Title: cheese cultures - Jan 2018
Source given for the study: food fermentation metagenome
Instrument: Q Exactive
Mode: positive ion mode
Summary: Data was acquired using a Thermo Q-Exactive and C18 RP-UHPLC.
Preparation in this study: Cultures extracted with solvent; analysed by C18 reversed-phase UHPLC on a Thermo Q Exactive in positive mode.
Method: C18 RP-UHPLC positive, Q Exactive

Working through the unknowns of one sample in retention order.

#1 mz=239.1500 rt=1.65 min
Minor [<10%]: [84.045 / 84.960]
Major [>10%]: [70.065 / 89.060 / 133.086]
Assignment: Fragments with one fitting formula: 133.086 C6H13O3+, 89.060 C4H9O2+, 70.065 C4H8N+. Possible markers: 133.086 (polyethylene glycol unit), 89.060 (polyethylene glycol unit), 70.065 (proline immonium).

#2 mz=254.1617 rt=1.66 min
Minor [<10%]: [70.065 [C4H8N+] / 86.097 [C5H12N+] / 167.117 [C9H15N2O+ (C2H5N3O lost)] / 193.098 [C10H13N2O2+ (CH7N3 lost)] / 196.097 / 196.116 / 227.115 / 237.134 [C11H17N4O2+ (NH3 lost)]]
Major [>10%]: [84.045 [C4H6NO+] / 110.071 [C5H8N3+] / 136.076 [C8H10NO+] / 194.129 [C10H16N3O+ (CH4N2O lost)] / 195.113 [C10H15N2O2+ (CH5N3 lost)] / 254.161 [C11H20N5O2+ (precursor)]]
Assignment: [M+H]+ of C11H19N5O2; a weak lead is Verpacamide A, NC(N)=NCCCC1NC(=O)C2CCCN2C1=O or something close to it. (p = 0.56).
Ranked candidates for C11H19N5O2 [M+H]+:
  Verpacamide A, NC(N)=NCCCC1NC(=O)C2CCCN2C1=O 56%
  not listed 44%

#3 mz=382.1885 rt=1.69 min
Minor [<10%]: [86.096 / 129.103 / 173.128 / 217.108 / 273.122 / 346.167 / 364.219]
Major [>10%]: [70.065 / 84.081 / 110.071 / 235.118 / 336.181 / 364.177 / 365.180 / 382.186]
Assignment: Neutral losses: H2O to 364.177. Fragments with one fitting formula: 129.103 C6H13N2O+, 110.071 C5H8N3+, 84.081 C5H10N+, 70.065 C4H8N+. Possible markers: 110.071 (histidine immonium), 70.065 (proline immonium). Tentative formulas, best first: C20H24N5O3+ (score 0.24, explains 79%).

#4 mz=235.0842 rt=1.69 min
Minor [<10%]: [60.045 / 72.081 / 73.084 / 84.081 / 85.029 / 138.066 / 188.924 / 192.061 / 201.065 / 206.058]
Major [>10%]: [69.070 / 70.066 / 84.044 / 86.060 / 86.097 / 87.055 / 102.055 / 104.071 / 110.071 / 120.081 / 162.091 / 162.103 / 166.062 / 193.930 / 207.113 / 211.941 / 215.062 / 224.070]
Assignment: Fragments with one fitting formula: 138.066 C6H8N3O+, 120.081 C8H10N+, 110.071 C5H8N3+, 104.071 C4H10NO2+, 102.055 C4H8NO2+, 87.055 C3H7N2O+, 86.097 C5H12N+, 86.060 C4H8NO+, 85.029 C4H5O2+, 84.081 C5H10N+, 84.044 C4H6NO+, 72.081 C4H10N+, 70.066 C4H8N+, 69.070 C5H9+, 60.045 C2H6NO+. Possible markers: 120.081 (phenylalanine immonium), 110.071 (histidine immonium), 86.097 (leucine or isoleucine immonium).

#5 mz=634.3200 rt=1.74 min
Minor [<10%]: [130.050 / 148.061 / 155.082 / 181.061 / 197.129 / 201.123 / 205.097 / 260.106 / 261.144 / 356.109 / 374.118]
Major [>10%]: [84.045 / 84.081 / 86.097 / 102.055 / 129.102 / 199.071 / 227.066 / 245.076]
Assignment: Fragments with one fitting formula: 130.050 C5H8NO3+, 129.102 C6H13N2O+, 102.055 C4H8NO2+, 86.097 C5H12N+, 84.081 C5H10N+, 84.045 C4H6NO+. Possible markers: 86.097 (leucine or isoleucine immonium), 84.081 (lysine or pipecolate immonium).

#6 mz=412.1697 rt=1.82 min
Minor [<10%]: [124.037 [C4H7NNaO2+] / 282.058 [C10H13NNaO7+] / 300.087 / 394.157 [C16H25N3NaO7+ (H2O lost)]]
Major [>10%]: [152.032 [C5H7NNaO3+] / 170.043 [C5H9NNaO4+] / 281.074 [C10H14N2NaO6+] / 283.127 [C11H20N2NaO5+] / 299.085 [C10H16N2NaO7+] / 412.169 [C16H27N3NaO8+ (precursor)]]
Assignment: Ion C16H27N3NaO8+, likely [M+Na]+ of C16H27N3O8; structure open. (p = 0.81)

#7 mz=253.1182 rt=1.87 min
Minor [<10%]: [119.049 [C8H7O+] / 147.044 [C9H7O2+] / 194.129 / 253.118 [C12H17N2O4+ (precursor)]]
Major [>10%]: [110.071 / 136.076 [C8H10NO+] / 137.060 [C8H9O2+] / 156.077 / 179.070 [C10H11O3+ (C2H6N2O lost)] / 193.097 [C10H13N2O2+ (C2H4O2 lost)] / 195.113 [C10H15N2O2+ (C2H2O2 lost)] / 196.097 [C10H14NO3+ (C2H3NO lost)]]
Assignment: Likely COC(=O)C(Cc1ccc(O)cc1)NC(=O)CN or a close isomer (C12H16N2O4, [M+H]+). Likely class: Carboxylic acids and derivatives. (p = 0.80).
Ranked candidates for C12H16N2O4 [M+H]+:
  COC(=O)C(Cc1ccc(O)cc1)NC(=O)CN 80%
  not listed 20%

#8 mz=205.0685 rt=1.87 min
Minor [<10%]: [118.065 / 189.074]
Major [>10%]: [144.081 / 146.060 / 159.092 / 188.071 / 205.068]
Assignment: Ion formula probably C6H14NaO6+. Some main peaks are unassigned, so the spectrum may be mixed.

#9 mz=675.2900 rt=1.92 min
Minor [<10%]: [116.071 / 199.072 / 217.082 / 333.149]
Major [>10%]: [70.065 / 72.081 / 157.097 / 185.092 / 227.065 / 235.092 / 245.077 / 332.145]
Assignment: Fragments with one fitting formula: 157.097 C7H13N2O2+, 116.071 C5H10NO2+, 72.081 C4H10N+, 70.065 C4H8N+. Possible markers: 70.065 (proline immonium).

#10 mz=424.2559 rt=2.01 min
Minor [<10%]: [72.081 [C4H10N+] / 129.102 [C6H13N2O+] / 213.106 / 213.160 [C11H21N2O2+]]
Major [>10%]: [70.065 [C4H8N+] / 86.097 [C5H12N+] / 185.165 [C10H21N2O+] / 212.103 [C9H14N3O3+]]
Assignment: Ion formula probably C20H34N5O5+. (p = 0.66)

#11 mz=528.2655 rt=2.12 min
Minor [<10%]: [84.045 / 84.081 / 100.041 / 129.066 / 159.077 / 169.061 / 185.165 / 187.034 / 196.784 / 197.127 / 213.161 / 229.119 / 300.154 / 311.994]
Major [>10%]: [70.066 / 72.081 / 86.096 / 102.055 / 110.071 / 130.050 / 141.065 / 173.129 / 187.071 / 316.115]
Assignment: Fragments with one fitting formula: 173.129 C8H17N2O2+, 169.061 C7H9N2O3+, 159.077 C6H11N2O3+, 141.065 C6H9N2O2+, 130.050 C5H8NO3+, 129.066 C5H9N2O2+, 110.071 C5H8N3+, 102.055 C4H8NO2+, 86.096 C5H12N+, 84.081 C5H10N+, 84.045 C4H6NO+, 72.081 C4H10N+, 70.066 C4H8N+. Possible markers: 86.096 (leucine or isoleucine immonium).

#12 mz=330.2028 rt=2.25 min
Minor [<10%]: [72.081 [C4H10N+] / 84.044 [C4H6NO+] / 102.055 [C4H8NO2+] / 116.070 [C5H10NO2+] / 129.102 [C6H13N2O+] / 155.082 [C7H11N2O2+] / 231.136 / 274.974]
Major [>10%]: [70.065 [C4H8N+] / 74.060 [C3H8NO+] / 84.081 [C5H10N+] / 86.097 [C5H12N+] / 170.061 [C11H8NO+] / 171.113 [C8H15N2O2+] / 199.108 [C9H15N2O3+] / 229.154 [C11H21N2O3+] / 330.202 [C15H28N3O5+ (precursor)]]
Assignment: Ion C15H28N3O5+, likely [M+H]+ of C15H27N3O5; structure open. (p = 0.98).
Ranked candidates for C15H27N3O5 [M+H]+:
  Thr-Pro-Ile, CCC(C)C(NC(=O)C1CCCN1C(=O)C(N)C(C)O)C(=O)O 27%
  Thr-Pro-Leu, CC(C)CC(NC(=O)C1CCCN1C(=O)C(N)C(C)O)C(=O)O 15%
  not listed 58%

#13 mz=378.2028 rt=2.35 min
Minor [<10%]: [110.071 [C5H8N3+] / 137.079 / 279.134 [C14H19N2O4+ (C5H9NO lost)]]
Major [>10%]: [70.065 [C4H8N+] / 72.081 [C4H10N+] / 116.071 [C5H10NO2+] / 136.076 [C8H10NO+] / 235.144 [C13H19N2O2+] / 263.139 [C14H19N2O3+]]
Assignment: [M+H]+ of C19H27N3O5; a weak lead is Tyr-Val-Pro, CC(C)C(NC(=O)C(N)Cc1ccc(O)cc1)C(=O)N1CCCC1C(=O)O or something close to it. (p = 0.52).
Ranked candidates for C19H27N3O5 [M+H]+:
  Val-Tyr-Pro, CC(C)C(N)C(=O)NC(Cc1ccc(O)cc1)C(=O)N1CCCC1C(=O)O 27%
  Tyr-Val-Pro, CC(C)C(NC(=O)C(N)Cc1ccc(O)cc1)C(=O)N1CCCC1C(=O)O 20%
  not listed 53%

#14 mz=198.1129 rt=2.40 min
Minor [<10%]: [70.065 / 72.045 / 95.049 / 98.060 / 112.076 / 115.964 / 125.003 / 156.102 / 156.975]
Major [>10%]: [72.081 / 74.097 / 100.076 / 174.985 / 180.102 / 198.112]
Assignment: Ion formula probably C10H16NO3+.

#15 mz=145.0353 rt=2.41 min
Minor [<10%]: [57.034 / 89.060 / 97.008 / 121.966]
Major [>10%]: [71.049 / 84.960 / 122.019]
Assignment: Fragments with one fitting formula: 71.049 C4H7O+.

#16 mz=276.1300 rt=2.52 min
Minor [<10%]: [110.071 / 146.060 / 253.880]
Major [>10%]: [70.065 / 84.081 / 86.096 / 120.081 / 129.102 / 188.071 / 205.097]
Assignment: Fragments with one fitting formula: 129.102 C6H13N2O+, 120.081 C8H10N+, 110.071 C5H8N3+, 86.096 C5H12N+, 70.065 C4H8N+. Possible markers: 120.081 (phenylalanine immonium).

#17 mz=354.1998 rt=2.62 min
Minor [<10%]: [70.065 [C4H8N+] / 72.081 [C4H10N+] / 84.081 [C5H10N+] / 98.964 / 100.064 / 112.927 / 129.102 [C6H13N2O+] / 157.923 / 303.364 / 336.189 [C15H27N3NaO4+ (H2O lost)]]
Major [>10%]: [120.081 [C8H10N+] / 354.200 [C15H29N3NaO5+ (precursor)]]
Assignment: Ion formula probably C15H29N3NaO5+. (p = 0.71)

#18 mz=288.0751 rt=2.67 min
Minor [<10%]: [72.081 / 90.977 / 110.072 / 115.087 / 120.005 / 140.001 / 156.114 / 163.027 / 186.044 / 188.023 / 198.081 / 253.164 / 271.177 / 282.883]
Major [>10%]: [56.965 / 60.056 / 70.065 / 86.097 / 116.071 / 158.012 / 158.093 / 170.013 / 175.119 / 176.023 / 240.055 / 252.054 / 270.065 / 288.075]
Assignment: Neutral losses: H2O to 270.065, 2 H2O to 252.054. Fragments with one fitting formula: 116.071 C5H10NO2+, 115.087 C5H11N2O+, 86.097 C5H12N+, 72.081 C4H10N+, 70.065 C4H8N+. Possible markers: 86.097 (leucine or isoleucine immonium), 70.065 (proline immonium).

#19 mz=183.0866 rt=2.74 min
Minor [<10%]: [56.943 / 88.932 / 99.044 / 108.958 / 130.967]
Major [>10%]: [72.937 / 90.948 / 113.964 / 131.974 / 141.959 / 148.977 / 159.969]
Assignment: Ion formula C6H15O6+; adduct and structure open. Some main peaks are unassigned, so the spectrum may be mixed.
